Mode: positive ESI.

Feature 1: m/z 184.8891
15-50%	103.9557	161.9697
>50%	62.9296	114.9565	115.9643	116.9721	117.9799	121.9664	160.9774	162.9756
Likely inorganic or metal-containing ion. It comes off at 407 s.

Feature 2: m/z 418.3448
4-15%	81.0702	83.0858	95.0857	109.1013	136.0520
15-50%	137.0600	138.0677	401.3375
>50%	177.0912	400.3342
Neutral losses: H2O to 400.3342. Small ions: 137.0600 C8H9O2+, 109.1013 C8H13+, 95.0857 C7H11+, 83.0858 C6H11+, 81.0702 C6H9+. Candidate ion formulas, none certain: C23H49NO3P+ (score 0.19, explains 89%). It comes off at 407 s.

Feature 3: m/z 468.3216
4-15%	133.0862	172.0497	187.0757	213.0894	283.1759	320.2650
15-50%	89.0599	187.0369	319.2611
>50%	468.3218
Small ions: 133.0862 C6H13O3+, 89.0599 C4H9O2+. It comes off at 408 s.

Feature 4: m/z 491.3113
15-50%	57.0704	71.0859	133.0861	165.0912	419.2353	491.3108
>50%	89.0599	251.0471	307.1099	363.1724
Small ions: 165.0912 C10H13O2+, 133.0861 C6H13O3+, 89.0599 C4H9O2+, 71.0859 C5H11+, 57.0704 C4H9+. It comes off at 409 s.

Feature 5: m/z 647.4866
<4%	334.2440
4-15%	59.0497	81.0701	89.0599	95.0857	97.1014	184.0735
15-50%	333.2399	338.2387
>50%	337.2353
Tentative composition C37H68NaO7+. It comes off at 410 s.
Peaks: m/z 59.0497 C3H7O+; m/z 81.0701 C6H9+; m/z 95.0857 C7H11+; m/z 97.1014 C7H13+; m/z 333.2399 C19H34NaO3+; m/z 337.2353 C18H34NaO4+

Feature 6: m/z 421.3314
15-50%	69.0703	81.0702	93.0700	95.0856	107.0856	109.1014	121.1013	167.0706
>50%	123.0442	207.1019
Likely formula C26H44O4 ([M+H]+, ion C26H45O4+). It comes off at 414 s.
Peaks: m/z 69.0703 C5H9+; m/z 81.0702 C6H9+; m/z 93.0700 C7H9+; m/z 95.0856 C7H11+; m/z 107.0856 C8H11+; m/z 109.1014 C8H13+; m/z 123.0442 C7H7O2+; m/z 167.0706 C9H11O3+; m/z 207.1019 C12H15O3+

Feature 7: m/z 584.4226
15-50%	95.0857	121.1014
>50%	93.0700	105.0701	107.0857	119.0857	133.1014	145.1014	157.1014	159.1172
Small ions: 159.1172 C12H15+, 157.1014 C12H13+, 145.1014 C11H13+, 133.1014 C10H13+, 119.0857 C9H11+, 107.0857 C8H11+, 105.0701 C8H9+, 95.0857 C7H11+, 93.0700 C7H9+. It comes off at 414 s.

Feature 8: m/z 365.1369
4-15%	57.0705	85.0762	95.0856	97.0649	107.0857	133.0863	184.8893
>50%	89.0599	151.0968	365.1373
Tentative composition C20H22NaO5+. This ion alone may not settle the call. It comes off at 416 s.
Peaks: m/z 57.0705 C4H9+; m/z 95.0856 C7H11+; m/z 97.0649 C6H9O+; m/z 107.0857 C8H11+; m/z 151.0968 C6H15O4+; m/z 365.1373 precursor

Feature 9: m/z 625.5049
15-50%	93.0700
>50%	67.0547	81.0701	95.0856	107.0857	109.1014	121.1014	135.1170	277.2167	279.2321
Small ions: 135.1170 C10H15+, 109.1014 C8H13+, 107.0857 C8H11+, 95.0856 C7H11+, 93.0700 C7H9+, 81.0701 C6H9+, 67.0547 C5H7+. It comes off at 417 s.

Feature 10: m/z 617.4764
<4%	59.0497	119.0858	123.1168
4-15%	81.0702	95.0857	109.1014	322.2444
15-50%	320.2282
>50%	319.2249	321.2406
Likely formula C36H66O6 ([M+Na]+, ion C36H66NaO6+). It comes off at 418 s.
Peaks: m/z 81.0702 C6H9+; m/z 95.0857 C7H11+; m/z 109.1014 C8H13+; m/z 319.2249 C18H32NaO3+; m/z 321.2406 C18H34NaO3+

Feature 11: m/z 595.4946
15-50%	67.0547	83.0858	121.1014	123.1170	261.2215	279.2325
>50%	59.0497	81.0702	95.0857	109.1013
Tentative composition C36H67O6+. It comes off at 418 s.
Peaks: m/z 59.0497 C3H7O+; m/z 67.0547 C5H7+; m/z 81.0702 C6H9+; m/z 83.0858 C6H11+; m/z 95.0857 C7H11+; m/z 109.1013 C8H13+; m/z 123.1170 C9H15+; m/z 261.2215 C18H29O+; m/z 279.2325 C18H31O2+

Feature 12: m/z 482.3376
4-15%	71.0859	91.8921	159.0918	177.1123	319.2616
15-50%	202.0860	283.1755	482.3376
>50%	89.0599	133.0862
Small ions: 159.0918 C10H11N2+, 133.0862 C6H13O3+, 89.0599 C4H9O2+, 71.0859 C5H11+. It comes off at 420 s.

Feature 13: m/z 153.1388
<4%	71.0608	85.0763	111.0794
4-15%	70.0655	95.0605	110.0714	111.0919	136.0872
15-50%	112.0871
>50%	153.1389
The ion is C9H17N2+. It comes off at 422 s.

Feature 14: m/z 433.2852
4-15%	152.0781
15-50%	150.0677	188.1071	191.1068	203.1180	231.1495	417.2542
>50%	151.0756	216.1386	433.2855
[M+H]+ of C28H36N2O2; best candidate, uncertain: CCOc1ccc2c(c1)C(C)=CC(C)(C)N2c1cc(OCC)cc2c1NC(C)(C)C=C2C. A better scan would help confirm this. It comes off at 425 s.
Possible structures for C28H36N2O2 [M+H]+ (probability): CCOc1ccc2c(c1)C(C)=CC(C)(C)N2c1cc(OCC)cc2c1NC(C)(C)C=C2C (0.67); none of these (0.33)
Peaks: m/z 150.0677 C9H10O2+•; m/z 151.0756 C9H11O2+; m/z 188.1071 C12H14NO+; m/z 191.1068 C12H15O2+; m/z 203.1180 C12H15N2O+; m/z 216.1386 C14H18NO+; m/z 231.1495 C14H19N2O+; m/z 417.2542 C27H33N2O2+ (CH4 lost); m/z 433.2855 precursor

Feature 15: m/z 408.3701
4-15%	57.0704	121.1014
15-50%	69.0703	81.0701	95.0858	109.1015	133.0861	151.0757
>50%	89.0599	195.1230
Tentatively 2-[2-[2-(2-tetradecoxyethoxy)ethoxy]ethoxy]ethanol, CCCCCCCCCCCCCCOCCOCCOCCOCCO or a related isomer (C22H46O5, [M+NH4]+). A better scan would help confirm this. It comes off at 429 s.
Possible structures for C22H46O5 [M+NH4]+ (probability): 2-[2-[2-(2-tetradecoxyethoxy)ethoxy]ethoxy]ethanol, CCCCCCCCCCCCCCOCCOCCOCCOCCO (0.55); none of these (0.45)
Peaks: m/z 57.0704 C4H9+; m/z 69.0703 C5H9+; m/z 81.0701 C6H9+; m/z 95.0858 C7H11+; m/z 109.1015 C8H13+; m/z 195.1230 C8H19O5+

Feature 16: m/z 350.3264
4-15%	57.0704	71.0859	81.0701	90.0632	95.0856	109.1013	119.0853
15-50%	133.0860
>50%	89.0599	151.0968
Tentatively 2-[2-(2-tridecoxyethoxy)ethoxy]ethanol, CCCCCCCCCCCCCOCCOCCOCCO or a related isomer (C19H40O4, [M+NH4]+). It comes off at 430 s.
Possible structures for C19H40O4 [M+NH4]+ (probability): 2-[2-(2-tridecoxyethoxy)ethoxy]ethanol, CCCCCCCCCCCCCOCCOCCOCCO (0.20); 2-[2-(2-tridecan-2-yloxyethoxy)ethoxy]ethanol, CCCCCCCCCCCC(C)OCCOCCOCCO (0.05); 2-[2-[2-(11-methyldodecoxy)ethoxy]ethoxy]ethanol, CC(C)CCCCCCCCCCOCCOCCOCCO (0.04); none of these (0.71)
Peaks: m/z 57.0704 C4H9+; m/z 71.0859 C5H11+; m/z 81.0701 C6H9+; m/z 95.0856 C7H11+; m/z 109.1013 C8H13+; m/z 119.0853 C9H11+; m/z 151.0968 C6H15O4+ (C13H29N lost)

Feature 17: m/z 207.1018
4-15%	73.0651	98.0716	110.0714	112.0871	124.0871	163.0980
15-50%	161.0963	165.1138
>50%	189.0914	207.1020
The ion is C12H15O3+. It comes off at 430 s.

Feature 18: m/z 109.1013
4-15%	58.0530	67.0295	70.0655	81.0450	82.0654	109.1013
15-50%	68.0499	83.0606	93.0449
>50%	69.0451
The ion is C8H13+. May be an in-source fragment. Much of the strong signal is not assigned to this ion. It comes off at 431 s.

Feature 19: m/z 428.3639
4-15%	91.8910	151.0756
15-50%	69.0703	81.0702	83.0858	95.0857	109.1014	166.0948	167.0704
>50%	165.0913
Small ions: 165.0913 C10H13O2+, 151.0756 C9H11O2+, 109.1014 C8H13+, 95.0857 C7H11+, 83.0858 C6H11+, 81.0702 C6H9+, 69.0703 C5H9+. It comes off at 432 s.

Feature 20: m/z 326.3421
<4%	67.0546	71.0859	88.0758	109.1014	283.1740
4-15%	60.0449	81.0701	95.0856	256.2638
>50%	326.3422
[M+H]+ of C21H43NO; probably amylamine-C16:0, CCCCCCCCCCCCCCCC(=O)NCCCCC or a near isomer. It comes off at 434 s.
Peaks: m/z 60.0449 C2H6NO+; m/z 67.0546 C5H7+; m/z 71.0859 C5H11+; m/z 81.0701 C6H9+; m/z 88.0758 C4H10NO+; m/z 95.0856 C7H11+; m/z 109.1014 C8H13+; m/z 256.2638 C16H34NO+ (C5H10 lost); m/z 326.3422 precursor

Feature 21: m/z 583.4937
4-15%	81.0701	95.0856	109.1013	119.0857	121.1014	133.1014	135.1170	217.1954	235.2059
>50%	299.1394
Small ions: 135.1170 C10H15+, 133.1014 C10H13+, 119.0857 C9H11+, 109.1013 C8H13+, 95.0856 C7H11+, 81.0701 C6H9+. It comes off at 435 s.

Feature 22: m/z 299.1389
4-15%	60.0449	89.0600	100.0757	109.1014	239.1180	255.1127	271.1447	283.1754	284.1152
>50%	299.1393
Tentative composition C17H19N2O3+. The call may need more than this one scan. It comes off at 435 s.
Peaks: m/z 60.0449 C2H6NO+; m/z 100.0757 C5H10NO+ (C12H9NO2 lost); m/z 109.1014 C8H13+ (C9H6N2O3 lost); m/z 239.1180 C15H15N2O+ (C2H4O2 lost); m/z 255.1127 C15H15N2O2+ (C2H4O lost); m/z 271.1447 C16H19N2O2+ (CO lost); m/z 284.1152 C16H16N2O3+•; m/z 299.1393 precursor

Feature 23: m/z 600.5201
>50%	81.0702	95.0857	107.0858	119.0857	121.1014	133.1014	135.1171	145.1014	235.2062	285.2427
Likely formula C35H66O6 ([M+NH4]+, ion C35H70NO6+). A better scan would help confirm this. It comes off at 436 s.
Peaks: m/z 81.0702 C6H9+; m/z 95.0857 C7H11+; m/z 107.0858 C8H11+; m/z 119.0857 C9H11+; m/z 133.1014 C10H13+; m/z 135.1171 C10H15+; m/z 145.1014 C11H13+; m/z 235.2062 C16H27O+; m/z 285.2427 C17H33O3+

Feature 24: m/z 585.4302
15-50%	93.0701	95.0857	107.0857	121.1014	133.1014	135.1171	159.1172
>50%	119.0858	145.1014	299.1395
[M+H]+ of C40H56O3; best candidate, uncertain: Antheraxanthin, CC(C=CC=C(C)C=CC1=C(C)CC(O)CC1(C)C)=CC=CC=C(C)C=CC=C(C)C=CC12OC1(C)CC(O)CC2(C)C. It comes off at 437 s.
Possible structures for C40H56O3 [M+H]+ (probability): Antheraxanthin, CC(C=CC=C(C)C=CC1=C(C)CC(O)CC1(C)C)=CC=CC=C(C)C=CC=C(C)C=CC12OC1(C)CC(O)CC2(C)C (0.51); Flavoxanthin, CC(C=CC=C(C)C=CC1C(C)=CC(O)CC1(C)C)=CC=CC=C(C)C=CC=C(C)C1C=C2C(C)(C)CC(O)CC2(C)O1 (0.14); CC(C=CC=C(C)C=CC1C(C)=CC(O)CC1(C)C)=CC=CC=C(C)C=CC=C(C)C=CC1(O)C(C)=CC(O)CC1(C)C (0.07); none of these (0.28)
Peaks: m/z 93.0701 C7H9+; m/z 95.0857 C7H11+; m/z 107.0857 C8H11+; m/z 119.0858 C9H11+; m/z 133.1014 C10H13+; m/z 135.1171 C10H15+; m/z 145.1014 C11H13+; m/z 159.1172 C12H15+

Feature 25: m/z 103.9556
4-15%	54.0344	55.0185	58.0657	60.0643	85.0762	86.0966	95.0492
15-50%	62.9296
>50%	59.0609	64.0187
No confident match or formula. It comes off at 439 s.

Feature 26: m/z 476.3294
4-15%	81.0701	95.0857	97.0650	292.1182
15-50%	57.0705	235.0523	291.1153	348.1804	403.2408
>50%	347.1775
[M+NH4]+ of C28H43O3P; best candidate, uncertain: bis(2,4-ditert-butylphenyl) hydrogen phosphite, CC(C)(C)c1ccc(OP(O)Oc2ccc(C(C)(C)C)cc2C(C)(C)C)c(C(C)(C)C)c1. It comes off at 443 s.
Possible structures for C28H43O3P [M+NH4]+ (probability): bis(2,4-ditert-butylphenyl) hydrogen phosphite, CC(C)(C)c1ccc(OP(O)Oc2ccc(C(C)(C)C)cc2C(C)(C)C)c(C(C)(C)C)c1 (0.54); none of these (0.46)
Peaks: m/z 57.0705 C4H9+; m/z 81.0701 C6H9+; m/z 95.0857 C7H11+; m/z 235.0523 C12H12O3P+; m/z 291.1153 C16H20O3P+ (C12H27N lost); m/z 347.1775 C20H28O3P+ (C8H19N lost); m/z 403.2408 C24H36O3P+ (C4H11N lost)

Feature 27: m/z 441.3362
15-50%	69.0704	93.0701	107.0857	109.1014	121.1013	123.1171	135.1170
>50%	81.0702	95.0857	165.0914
Likely formula C29H44O3 ([M+H]+, ion C29H45O3+). It comes off at 445 s.
Possible structures for C29H44O3 [M+H]+ (probability): Vatiquinone, CC(C)=CCCC(C)=CCCC(C)=CCCC(C)(O)CCC1=C(C)C(=O)C(C)=C(C)C1=O (0.41); 13'-hydroxy-alpha-tocotrienol, CC(=CCCC(C)=CCCC(C)=CCCC1(C)CCc2c(C)c(O)c(C)c(C)c2O1)CO (0.13); CC(C)=CCCC(C)=CCCC(C)=CCCC1(C)CCc2c(CO)c(O)c(C)c(C)c2O1 (0.06); none of these (0.40)
Peaks: m/z 69.0704 C5H9+; m/z 81.0702 C6H9+; m/z 93.0701 C7H9+; m/z 95.0857 C7H11+; m/z 107.0857 C8H11+; m/z 109.1014 C8H13+; m/z 123.1171 C9H15+; m/z 135.1170 C10H15+; m/z 165.0914 C10H13O2+

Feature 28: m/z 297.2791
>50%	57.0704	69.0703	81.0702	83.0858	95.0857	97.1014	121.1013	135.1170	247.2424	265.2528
Tentatively the lipid FA 18:1 methyl ester (C19H36O2, [M+H]+). It comes off at 448 s.
Peaks: m/z 57.0704 C4H9+; m/z 69.0703 C5H9+; m/z 81.0702 C6H9+; m/z 83.0858 C6H11+; m/z 95.0857 C7H11+; m/z 97.1014 C7H13+; m/z 135.1170 C10H15+ (C9H22O2 lost); m/z 247.2424 C18H31+ (CH6O2 lost); m/z 265.2528 C18H33O+ (CH4O lost)

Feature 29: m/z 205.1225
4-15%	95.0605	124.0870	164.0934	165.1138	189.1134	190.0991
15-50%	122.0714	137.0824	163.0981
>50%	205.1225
Tentative composition C13H17O2+. The call may need more than this one scan. It comes off at 449 s.

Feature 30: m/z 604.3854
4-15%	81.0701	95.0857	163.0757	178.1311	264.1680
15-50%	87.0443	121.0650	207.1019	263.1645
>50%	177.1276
Likely Cc1cc(CCC(=O)OCCOCCOCCOC(=O)CCc2cc(C)c(O)c(C(C)(C)C)c2)cc(C(C)(C)C)c1O (C34H50O8, [M+NH4]+). It comes off at 451 s.
Possible structures for C34H50O8 [M+NH4]+ (probability): Cc1cc(CCC(=O)OCCOCCOCCOC(=O)CCc2cc(C)c(O)c(C(C)(C)C)c2)cc(C(C)(C)C)c1O (0.82); none of these (0.18)
Peaks: m/z 81.0701 C6H9+; m/z 87.0443 C4H7O2+; m/z 95.0857 C7H11+; m/z 121.0650 C8H9O+; m/z 163.0757 C10H11O2+; m/z 177.1276 C12H17O+ (*Cc1cc(C)c(O)c(C(C)(C)C)c1); m/z 207.1019 C12H15O3+; m/z 263.1645 C16H23O3+ (*CCOC(=O)CCc1cc(C)c(O)c(C(C)(C)C)c1)

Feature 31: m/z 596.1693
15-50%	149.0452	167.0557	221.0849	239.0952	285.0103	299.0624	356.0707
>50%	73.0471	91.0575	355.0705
Likely siloxane background ion. It comes off at 463 s.

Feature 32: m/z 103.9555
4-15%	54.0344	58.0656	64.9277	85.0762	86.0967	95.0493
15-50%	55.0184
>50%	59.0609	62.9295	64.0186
Not annotated. It comes off at 475 s.

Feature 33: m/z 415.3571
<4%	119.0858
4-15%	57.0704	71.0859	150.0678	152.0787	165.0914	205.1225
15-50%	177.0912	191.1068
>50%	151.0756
Tentative composition C28H47O2+. It comes off at 482 s.
Possible structures for C28H46O2 [M+H]+ (probability): CC(C)=CCCC(C)CCCC(C)CCCC1(C)CCc2cc(O)c(C)c(C)c2O1 (0.28); CC(C)=CCCC(C)CCCC(C)CCCC1(C)CCc2c(C)c(O)cc(C)c2O1 (0.13); none of these (0.59)
Peaks: m/z 57.0704 C4H9+; m/z 71.0859 C5H11+; m/z 151.0756 C9H11O2+; m/z 165.0914 C10H13O2+; m/z 177.0912 C11H13O2+; m/z 191.1068 C12H15O2+; m/z 205.1225 C13H17O2+

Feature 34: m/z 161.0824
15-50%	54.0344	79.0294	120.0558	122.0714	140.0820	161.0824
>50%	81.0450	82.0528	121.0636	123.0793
The ion is C8H9N4+. It comes off at 483 s.
Peaks: m/z 54.0344 C3H4N+ (C5H5N3 lost); m/z 79.0294 C4H3N2+ (C4H6N2 lost); m/z 81.0450 C4H5N2+ (C4H4N2 lost); m/z 120.0558 C6H6N3+ (C2H3N lost); m/z 121.0636 C6H7N3+•; m/z 122.0714 C6H8N3+ (C2HN lost); m/z 161.0824 precursor

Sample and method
Source: Mus musculus
Acquired on: Q Exactive
Method: C18 positive mode DDA Q Exactive
Material: feces
Dataset: Maternal Infant Mouse Antibiotics
Tags: antibiotics, milk
